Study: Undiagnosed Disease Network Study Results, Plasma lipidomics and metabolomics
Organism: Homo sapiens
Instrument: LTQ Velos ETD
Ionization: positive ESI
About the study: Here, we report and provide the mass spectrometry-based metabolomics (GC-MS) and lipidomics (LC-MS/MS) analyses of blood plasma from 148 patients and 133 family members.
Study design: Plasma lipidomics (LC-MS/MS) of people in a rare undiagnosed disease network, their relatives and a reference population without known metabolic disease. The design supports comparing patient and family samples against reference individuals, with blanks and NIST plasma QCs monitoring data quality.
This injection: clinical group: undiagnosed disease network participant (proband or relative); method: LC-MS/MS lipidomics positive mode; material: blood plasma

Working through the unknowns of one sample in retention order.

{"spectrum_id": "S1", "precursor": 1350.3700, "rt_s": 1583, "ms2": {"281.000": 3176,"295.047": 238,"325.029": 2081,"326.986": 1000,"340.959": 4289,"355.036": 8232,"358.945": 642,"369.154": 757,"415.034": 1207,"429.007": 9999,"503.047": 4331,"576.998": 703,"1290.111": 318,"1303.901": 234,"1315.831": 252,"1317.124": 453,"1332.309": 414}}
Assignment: Reads as siloxane background ion. This scan alone may not settle the call. Confidence 0.93.

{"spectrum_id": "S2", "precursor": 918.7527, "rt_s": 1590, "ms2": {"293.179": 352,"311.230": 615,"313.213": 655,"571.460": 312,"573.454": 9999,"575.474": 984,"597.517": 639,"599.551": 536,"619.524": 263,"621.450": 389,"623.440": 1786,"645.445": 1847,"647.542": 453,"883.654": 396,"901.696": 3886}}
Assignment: Ion formula probably C59H100NO6+. Confidence 0.86.
Fragment ions: 647.542 = C44H71O3+; 573.454 = C39H59NO2+•

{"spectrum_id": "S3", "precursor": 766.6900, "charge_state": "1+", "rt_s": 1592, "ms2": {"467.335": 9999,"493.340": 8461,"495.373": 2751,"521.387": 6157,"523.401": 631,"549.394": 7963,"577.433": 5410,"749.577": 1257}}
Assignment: Ion formula probably C47H92NO6+. This scan alone may not settle the call. Some main peaks are unassigned, so the spectrum may be mixed.

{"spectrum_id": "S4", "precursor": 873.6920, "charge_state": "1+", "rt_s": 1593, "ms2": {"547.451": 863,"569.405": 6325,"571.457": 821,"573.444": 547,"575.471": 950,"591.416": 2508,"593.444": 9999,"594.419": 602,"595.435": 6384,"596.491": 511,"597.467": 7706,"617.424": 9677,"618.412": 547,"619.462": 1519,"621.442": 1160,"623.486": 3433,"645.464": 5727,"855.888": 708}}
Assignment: The ion is C55H94NaO6+. This scan alone may not settle the call.

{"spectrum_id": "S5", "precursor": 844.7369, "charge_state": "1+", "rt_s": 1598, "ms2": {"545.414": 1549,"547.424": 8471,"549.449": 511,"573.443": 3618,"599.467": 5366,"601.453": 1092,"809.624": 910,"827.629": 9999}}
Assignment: Ion formula probably C53H98NO6+. Some main peaks are unassigned, so the spectrum may be mixed.

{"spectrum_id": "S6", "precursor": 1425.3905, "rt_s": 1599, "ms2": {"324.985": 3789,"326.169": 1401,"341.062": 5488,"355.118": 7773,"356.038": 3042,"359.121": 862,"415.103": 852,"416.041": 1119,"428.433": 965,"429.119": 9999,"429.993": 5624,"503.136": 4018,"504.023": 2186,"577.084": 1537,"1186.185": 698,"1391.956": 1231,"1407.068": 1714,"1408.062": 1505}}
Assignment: Reads as siloxane background ion. This scan alone may not settle the call. Confidence 0.93.

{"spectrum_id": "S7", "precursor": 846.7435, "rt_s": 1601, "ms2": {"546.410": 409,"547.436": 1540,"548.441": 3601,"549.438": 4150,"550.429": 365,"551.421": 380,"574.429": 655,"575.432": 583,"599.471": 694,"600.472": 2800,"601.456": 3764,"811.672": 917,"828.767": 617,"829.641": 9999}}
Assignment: Ion formula probably C53H98NO6+. The selected precursor is its M+2 isotope peak.

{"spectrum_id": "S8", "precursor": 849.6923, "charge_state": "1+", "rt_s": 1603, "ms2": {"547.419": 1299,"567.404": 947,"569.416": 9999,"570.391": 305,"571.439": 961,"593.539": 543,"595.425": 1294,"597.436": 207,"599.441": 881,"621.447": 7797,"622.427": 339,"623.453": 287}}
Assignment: Ion formula probably C53H94NaO6+.
Fragment ions: 621.447 = C38H62NaO5+; 569.416 = C34H58NaO5+

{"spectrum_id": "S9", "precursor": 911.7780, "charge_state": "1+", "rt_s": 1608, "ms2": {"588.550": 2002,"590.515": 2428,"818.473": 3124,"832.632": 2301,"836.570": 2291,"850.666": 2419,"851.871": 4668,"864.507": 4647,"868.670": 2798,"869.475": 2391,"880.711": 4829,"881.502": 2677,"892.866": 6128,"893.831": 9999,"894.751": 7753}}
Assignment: Ion formula probably C57H103N2O6+. This ion alone may not settle the call.

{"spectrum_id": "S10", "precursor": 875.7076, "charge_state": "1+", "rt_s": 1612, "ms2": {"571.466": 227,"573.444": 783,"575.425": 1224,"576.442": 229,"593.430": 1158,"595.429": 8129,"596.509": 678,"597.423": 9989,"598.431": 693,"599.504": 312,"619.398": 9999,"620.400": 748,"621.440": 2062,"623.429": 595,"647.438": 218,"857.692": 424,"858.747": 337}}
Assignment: The ion is C55H96NaO6+. This scan alone may not settle the call. Some main peaks are unassigned, so the spectrum may be mixed.

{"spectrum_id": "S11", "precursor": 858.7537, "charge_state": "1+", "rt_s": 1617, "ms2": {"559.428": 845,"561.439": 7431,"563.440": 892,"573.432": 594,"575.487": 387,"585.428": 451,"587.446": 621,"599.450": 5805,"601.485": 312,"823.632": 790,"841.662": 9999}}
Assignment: The ion is C54H100NO6+. This scan alone may not settle the call. Some main peaks are unassigned, so the spectrum may be mixed.

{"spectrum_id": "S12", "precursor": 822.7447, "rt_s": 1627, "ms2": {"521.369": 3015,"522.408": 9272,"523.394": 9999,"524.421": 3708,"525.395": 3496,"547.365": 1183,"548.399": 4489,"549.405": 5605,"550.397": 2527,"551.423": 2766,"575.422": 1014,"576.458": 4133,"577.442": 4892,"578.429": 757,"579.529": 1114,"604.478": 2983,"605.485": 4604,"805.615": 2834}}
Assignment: Ion formula probably C51H98NO6+. The selected precursor is its M+2 isotope peak.

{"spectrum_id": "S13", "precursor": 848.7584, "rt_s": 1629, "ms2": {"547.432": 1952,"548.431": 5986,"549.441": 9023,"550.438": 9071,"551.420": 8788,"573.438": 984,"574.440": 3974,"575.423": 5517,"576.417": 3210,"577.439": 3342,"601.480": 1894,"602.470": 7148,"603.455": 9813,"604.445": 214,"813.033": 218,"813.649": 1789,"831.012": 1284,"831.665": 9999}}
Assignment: Ion formula probably C53H100NO6+. The selected precursor is its M+2 isotope peak.

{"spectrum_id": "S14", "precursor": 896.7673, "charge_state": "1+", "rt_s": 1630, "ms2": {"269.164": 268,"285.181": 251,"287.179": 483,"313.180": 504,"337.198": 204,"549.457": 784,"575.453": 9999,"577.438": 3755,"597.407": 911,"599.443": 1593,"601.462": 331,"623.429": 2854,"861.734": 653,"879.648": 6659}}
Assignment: Ion formula probably C57H102NO6+.

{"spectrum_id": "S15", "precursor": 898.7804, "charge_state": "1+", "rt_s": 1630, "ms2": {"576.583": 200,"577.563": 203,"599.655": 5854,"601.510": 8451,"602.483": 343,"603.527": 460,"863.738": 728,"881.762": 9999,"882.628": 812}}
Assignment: C57H104NO6+; most likely C57H100O6 as [M+NH4]+. No structure assigned.
